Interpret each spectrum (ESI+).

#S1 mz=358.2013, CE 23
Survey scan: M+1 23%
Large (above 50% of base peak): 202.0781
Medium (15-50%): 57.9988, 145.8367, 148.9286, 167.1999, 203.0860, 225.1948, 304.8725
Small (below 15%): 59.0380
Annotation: Tentative composition C21H28NO4+. This scan alone may not settle the call. Much of the strong signal is not assigned to this ion. tR 1480 s.

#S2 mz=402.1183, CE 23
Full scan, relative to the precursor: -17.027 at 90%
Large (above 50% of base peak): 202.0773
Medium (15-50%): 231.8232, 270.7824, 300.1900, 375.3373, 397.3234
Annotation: Ranked ion formulas (unconfirmed): C20H20NO8+ 0.09. tR 1486 s.

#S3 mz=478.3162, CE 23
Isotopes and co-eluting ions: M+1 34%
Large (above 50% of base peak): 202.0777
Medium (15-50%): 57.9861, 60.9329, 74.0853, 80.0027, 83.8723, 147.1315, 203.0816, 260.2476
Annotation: Tentative composition C27H44NO6+. This scan alone may not settle the call. Much of the strong signal is not assigned to this ion. tR 1485 s.

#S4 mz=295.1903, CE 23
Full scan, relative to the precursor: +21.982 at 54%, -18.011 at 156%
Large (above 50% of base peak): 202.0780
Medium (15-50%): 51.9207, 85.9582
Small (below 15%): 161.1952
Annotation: Tentative composition C17H27O4+. Much of the strong signal is not assigned to this ion. tR 1488 s.

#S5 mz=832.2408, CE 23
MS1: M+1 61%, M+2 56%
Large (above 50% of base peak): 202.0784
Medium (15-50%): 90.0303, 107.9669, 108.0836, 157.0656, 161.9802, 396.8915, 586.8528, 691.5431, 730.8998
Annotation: Reads as siloxane background ion. This scan alone may not settle the call. tR 1486 s.

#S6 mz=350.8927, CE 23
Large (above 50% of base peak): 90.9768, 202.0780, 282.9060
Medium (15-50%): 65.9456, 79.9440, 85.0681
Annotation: Reads as inorganic or metal-containing ion. tR 1490 s.

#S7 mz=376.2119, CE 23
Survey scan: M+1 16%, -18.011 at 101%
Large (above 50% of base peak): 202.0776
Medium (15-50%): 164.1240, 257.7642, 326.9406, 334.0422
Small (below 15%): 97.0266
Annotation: Tentative composition C21H30NO5+. This scan alone may not settle the call. tR 1482 s.

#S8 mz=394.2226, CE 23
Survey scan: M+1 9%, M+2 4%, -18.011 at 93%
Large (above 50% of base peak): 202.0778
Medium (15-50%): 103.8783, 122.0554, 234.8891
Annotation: Tentative composition C21H32NO6+. Another ion of the same compound would help confirm this. tR 1481 s.

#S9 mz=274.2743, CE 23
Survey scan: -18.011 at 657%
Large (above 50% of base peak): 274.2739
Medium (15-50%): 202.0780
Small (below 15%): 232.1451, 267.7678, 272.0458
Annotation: Tentative composition C16H36NO2+. tR 1481 s.

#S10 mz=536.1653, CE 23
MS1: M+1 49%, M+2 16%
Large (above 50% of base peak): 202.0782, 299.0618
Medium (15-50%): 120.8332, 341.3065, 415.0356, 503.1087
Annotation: Reads as siloxane background ion. tR 1479 s.

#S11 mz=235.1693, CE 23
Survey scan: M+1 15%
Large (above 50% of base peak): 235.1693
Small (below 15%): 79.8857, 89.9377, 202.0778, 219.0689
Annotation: Tentative composition C15H23O2+. This scan alone may not settle the call. tR 1478 s.

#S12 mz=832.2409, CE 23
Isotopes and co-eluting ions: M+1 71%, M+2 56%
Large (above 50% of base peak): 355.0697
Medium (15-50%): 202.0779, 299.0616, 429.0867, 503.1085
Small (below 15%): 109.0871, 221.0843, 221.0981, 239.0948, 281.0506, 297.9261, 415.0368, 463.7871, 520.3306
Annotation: Reads as siloxane background ion. tR 1473 s.

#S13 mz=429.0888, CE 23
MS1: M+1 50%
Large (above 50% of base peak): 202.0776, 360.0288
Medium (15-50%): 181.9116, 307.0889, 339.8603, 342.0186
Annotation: Reads as siloxane background ion. This scan alone may not settle the call. tR 1490 s.

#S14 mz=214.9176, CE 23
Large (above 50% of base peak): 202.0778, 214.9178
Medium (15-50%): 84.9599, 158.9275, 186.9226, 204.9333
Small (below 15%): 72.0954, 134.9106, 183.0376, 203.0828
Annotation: Reads as inorganic or metal-containing ion. This scan alone may not settle the call. tR 1491 s.

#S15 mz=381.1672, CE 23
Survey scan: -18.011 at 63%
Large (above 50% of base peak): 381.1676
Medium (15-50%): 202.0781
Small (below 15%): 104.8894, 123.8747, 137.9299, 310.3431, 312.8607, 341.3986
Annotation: Tentative composition C21H26NaO5+. Another ion of the same compound would help confirm this. tR 1480 s.

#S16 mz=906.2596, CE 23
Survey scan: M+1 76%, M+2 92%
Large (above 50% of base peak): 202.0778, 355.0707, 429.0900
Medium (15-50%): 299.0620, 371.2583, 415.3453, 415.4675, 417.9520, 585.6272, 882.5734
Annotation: Reads as siloxane background ion. This scan alone may not settle the call. tR 1478 s.

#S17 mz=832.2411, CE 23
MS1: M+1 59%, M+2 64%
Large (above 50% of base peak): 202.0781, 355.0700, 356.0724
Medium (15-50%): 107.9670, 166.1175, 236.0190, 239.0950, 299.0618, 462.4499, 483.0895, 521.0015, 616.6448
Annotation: Reads as siloxane background ion. This scan alone may not settle the call. tR 1484 s.

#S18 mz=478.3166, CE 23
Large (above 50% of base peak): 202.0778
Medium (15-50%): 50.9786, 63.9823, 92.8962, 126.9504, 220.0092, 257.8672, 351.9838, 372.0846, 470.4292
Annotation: Tentative composition C27H44NO6+. This scan alone may not settle the call. Much of the strong signal is not assigned to this ion. tR 1474 s.

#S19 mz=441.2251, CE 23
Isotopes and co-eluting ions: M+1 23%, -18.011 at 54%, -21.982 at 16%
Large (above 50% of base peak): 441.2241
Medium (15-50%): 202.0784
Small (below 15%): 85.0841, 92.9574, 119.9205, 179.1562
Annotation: Tentative composition C24H34NaO6+. Another ion of the same compound would help confirm this. tR 1479 s.

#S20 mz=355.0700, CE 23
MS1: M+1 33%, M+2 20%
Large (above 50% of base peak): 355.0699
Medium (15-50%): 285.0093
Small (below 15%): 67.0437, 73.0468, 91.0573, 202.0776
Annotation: Reads as siloxane background ion. tR 1476 s.

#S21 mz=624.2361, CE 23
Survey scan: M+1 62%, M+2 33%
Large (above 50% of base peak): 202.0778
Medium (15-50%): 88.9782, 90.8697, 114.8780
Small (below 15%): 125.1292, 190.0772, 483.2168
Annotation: Losses from the precursor: C2H8NO4P to 483.2168. Ranked ion formulas (unconfirmed): C33H39NO9P+ 0.24. tR 1474 s.

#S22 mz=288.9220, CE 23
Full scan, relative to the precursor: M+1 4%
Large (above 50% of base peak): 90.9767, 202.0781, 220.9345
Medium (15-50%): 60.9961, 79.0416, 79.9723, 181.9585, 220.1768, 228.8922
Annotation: Reads as inorganic or metal-containing ion. This scan alone may not settle the call. tR 1486 s.

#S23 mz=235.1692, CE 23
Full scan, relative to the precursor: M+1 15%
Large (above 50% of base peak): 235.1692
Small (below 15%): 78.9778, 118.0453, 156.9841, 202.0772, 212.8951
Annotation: Tentative composition C15H23O2+. This scan alone may not settle the call. tR 1489 s.

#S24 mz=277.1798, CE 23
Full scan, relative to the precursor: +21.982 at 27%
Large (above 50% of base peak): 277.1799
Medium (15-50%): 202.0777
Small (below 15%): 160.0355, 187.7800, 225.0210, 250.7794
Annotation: Tentative composition C17H25O3+. This scan alone may not settle the call. tR 1485 s.

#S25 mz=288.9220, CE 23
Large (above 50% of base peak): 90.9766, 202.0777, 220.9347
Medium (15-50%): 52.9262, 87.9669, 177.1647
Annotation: Reads as inorganic or metal-containing ion. This scan alone may not settle the call. tR 1475 s.

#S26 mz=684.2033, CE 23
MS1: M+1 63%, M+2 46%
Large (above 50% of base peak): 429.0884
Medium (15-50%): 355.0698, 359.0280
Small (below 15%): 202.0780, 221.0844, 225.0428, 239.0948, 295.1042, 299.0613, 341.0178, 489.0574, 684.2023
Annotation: Reads as siloxane background ion. tR 1483 s.

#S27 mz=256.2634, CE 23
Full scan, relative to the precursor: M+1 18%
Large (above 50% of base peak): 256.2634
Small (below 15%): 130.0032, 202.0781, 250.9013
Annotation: Tentative composition C16H34NO+. Another ion of the same compound would help confirm this. tR 1486 s.

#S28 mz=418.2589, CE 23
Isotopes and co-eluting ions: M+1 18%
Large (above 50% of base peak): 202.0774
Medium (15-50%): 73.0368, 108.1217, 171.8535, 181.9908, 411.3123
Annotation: Tentative composition C24H36NO5+. Another ion of the same compound would help confirm this. tR 1489 s.

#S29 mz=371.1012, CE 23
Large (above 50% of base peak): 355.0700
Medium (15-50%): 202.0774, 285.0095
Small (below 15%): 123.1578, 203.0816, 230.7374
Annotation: Reads as siloxane background ion. tR 1482 s.

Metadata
Source: Homo sapiens
Acquired on: Thermo Orbitrap Exploris 240
Treatment: HCMV infection (TB40/E-GFP)
Time: 24 hours post infection
Material: cultured fibroblast cells
Strain: HFF-hTERT fibroblasts
Sample: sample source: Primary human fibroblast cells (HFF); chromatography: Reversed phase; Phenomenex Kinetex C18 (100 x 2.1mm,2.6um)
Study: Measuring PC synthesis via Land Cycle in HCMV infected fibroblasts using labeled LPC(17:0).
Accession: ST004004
